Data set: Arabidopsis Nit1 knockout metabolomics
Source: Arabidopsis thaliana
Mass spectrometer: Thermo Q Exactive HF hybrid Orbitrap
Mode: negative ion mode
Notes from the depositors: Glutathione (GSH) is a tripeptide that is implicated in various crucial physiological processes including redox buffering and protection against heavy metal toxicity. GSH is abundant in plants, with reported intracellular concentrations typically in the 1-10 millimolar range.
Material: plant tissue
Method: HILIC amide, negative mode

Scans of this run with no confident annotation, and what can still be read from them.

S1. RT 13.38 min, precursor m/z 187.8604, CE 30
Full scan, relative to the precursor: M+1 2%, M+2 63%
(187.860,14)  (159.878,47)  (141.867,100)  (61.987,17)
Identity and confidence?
Likely inorganic or metal-containing ion. Confidence 0.80.

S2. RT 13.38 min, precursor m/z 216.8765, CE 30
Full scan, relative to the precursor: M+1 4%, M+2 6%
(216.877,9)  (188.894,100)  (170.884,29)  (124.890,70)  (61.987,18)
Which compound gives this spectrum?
Likely inorganic or metal-containing ion. Confidence 0.80.

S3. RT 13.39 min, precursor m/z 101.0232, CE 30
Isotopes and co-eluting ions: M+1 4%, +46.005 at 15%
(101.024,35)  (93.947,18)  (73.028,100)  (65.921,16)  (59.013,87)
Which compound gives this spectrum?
Best ion formula, uncertain: C4H5O3-. Confidence 0.81.
Fragment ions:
  101.024: C4H5O3- precursor
  73.028: C3H5O2-
  59.013: C2H3O2-

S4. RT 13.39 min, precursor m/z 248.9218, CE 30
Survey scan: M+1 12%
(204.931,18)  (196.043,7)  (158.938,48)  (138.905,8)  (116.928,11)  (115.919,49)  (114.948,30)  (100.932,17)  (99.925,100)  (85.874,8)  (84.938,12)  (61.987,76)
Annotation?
Likely inorganic or metal-containing ion. Confidence 0.80.

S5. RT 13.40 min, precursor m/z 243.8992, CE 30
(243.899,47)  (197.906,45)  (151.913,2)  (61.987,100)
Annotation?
Likely inorganic or metal-containing ion. This scan alone may not settle the call. Confidence 0.78.

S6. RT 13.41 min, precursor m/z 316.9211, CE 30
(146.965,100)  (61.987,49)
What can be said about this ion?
Probably not a sample metabolite as such: salt cluster ion, N4O12Na3-. This scan alone may not settle the call. Confidence 0.91.

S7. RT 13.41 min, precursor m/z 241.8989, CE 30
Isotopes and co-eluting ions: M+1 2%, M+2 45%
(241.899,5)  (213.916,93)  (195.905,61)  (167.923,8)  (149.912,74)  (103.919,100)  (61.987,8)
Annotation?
Likely inorganic or metal-containing ion. Confidence 0.80.

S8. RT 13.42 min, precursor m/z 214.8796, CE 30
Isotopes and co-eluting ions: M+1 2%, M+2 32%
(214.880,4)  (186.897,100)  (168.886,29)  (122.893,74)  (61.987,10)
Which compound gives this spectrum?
Likely inorganic or metal-containing ion. Confidence 0.80.

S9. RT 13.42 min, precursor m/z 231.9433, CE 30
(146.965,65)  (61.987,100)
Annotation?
Likely inorganic or metal-containing ion. Confidence 0.80.

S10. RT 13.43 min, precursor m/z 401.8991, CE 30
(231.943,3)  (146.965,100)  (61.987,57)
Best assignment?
Probably not a sample metabolite as such: salt cluster ion, N5O15Na4-. Confidence 0.97.

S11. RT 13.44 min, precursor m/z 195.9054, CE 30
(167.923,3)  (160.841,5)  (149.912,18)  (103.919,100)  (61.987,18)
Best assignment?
Likely inorganic or metal-containing ion. Confidence 0.80.

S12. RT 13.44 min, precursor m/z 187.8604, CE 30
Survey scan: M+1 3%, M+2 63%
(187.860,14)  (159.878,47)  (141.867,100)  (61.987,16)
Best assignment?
Likely inorganic or metal-containing ion. Confidence 0.80.

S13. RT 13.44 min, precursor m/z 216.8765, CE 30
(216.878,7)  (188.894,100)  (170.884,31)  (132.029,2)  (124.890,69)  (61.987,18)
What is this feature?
Likely inorganic or metal-containing ion. Confidence 0.80.

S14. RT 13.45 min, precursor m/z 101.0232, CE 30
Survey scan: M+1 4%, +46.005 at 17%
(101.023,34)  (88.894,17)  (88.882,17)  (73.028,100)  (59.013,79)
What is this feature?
Best ion formula, uncertain: C4H5O3-. Confidence 0.84.
Fragment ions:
  101.023: C4H5O3- precursor
  73.028: C3H5O2-
  59.013: C2H3O2-

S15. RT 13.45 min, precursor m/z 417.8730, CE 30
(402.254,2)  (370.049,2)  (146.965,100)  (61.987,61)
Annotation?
Likely inorganic or metal-containing ion. Confidence 0.65.

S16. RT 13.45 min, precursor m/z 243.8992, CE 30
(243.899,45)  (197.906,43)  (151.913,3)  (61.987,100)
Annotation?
Likely inorganic or metal-containing ion. This scan alone may not settle the call. Confidence 0.78.

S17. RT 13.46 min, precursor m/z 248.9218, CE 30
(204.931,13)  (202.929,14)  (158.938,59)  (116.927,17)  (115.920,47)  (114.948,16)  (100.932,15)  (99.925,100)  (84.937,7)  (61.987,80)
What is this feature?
Likely inorganic or metal-containing ion. Confidence 0.80.

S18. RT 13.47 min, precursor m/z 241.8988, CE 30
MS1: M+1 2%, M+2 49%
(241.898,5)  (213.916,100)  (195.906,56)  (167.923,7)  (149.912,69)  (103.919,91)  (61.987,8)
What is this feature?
Likely inorganic or metal-containing ion. Confidence 0.80.

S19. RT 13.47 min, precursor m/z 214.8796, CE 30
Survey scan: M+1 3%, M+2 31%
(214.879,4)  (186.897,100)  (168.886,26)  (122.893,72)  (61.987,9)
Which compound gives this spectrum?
Likely inorganic or metal-containing ion. Confidence 0.80.

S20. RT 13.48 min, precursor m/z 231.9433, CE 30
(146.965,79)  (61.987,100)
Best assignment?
Likely inorganic or metal-containing ion. Confidence 0.80.

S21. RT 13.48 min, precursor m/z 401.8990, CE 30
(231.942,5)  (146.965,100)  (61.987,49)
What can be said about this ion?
Probably not a sample metabolite as such: salt cluster ion, N5O15Na4-. Confidence 0.97.

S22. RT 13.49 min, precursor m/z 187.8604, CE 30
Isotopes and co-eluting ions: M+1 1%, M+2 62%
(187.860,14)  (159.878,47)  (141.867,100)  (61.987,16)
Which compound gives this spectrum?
Likely inorganic or metal-containing ion. Confidence 0.80.

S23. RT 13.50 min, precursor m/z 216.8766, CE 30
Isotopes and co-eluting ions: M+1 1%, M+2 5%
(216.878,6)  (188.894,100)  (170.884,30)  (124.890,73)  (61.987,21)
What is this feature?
Likely inorganic or metal-containing ion. Confidence 0.80.

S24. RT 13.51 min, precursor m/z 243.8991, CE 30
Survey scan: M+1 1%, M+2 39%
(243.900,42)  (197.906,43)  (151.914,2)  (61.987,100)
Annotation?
Likely inorganic or metal-containing ion. This scan alone may not settle the call. Confidence 0.78.

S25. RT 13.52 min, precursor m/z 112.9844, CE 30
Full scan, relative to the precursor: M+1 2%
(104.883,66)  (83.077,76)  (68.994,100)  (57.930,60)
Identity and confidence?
The ion is C2F3O2-. This scan alone may not settle the call. Some main peaks are unassigned, so the spectrum may be mixed.

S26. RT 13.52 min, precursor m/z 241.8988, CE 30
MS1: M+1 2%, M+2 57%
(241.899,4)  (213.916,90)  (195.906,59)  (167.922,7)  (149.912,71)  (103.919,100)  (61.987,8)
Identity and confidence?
Likely inorganic or metal-containing ion. Confidence 0.80.

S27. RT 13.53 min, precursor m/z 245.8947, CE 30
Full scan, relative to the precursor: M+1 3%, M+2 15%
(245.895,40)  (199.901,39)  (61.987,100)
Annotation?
Likely inorganic or metal-containing ion. Confidence 0.65.

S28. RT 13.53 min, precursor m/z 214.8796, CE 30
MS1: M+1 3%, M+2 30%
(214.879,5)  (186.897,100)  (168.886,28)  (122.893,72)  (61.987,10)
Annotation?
Likely inorganic or metal-containing ion. Confidence 0.80.

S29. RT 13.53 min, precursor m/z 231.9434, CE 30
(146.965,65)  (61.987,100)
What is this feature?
Likely inorganic or metal-containing ion. Confidence 0.80.
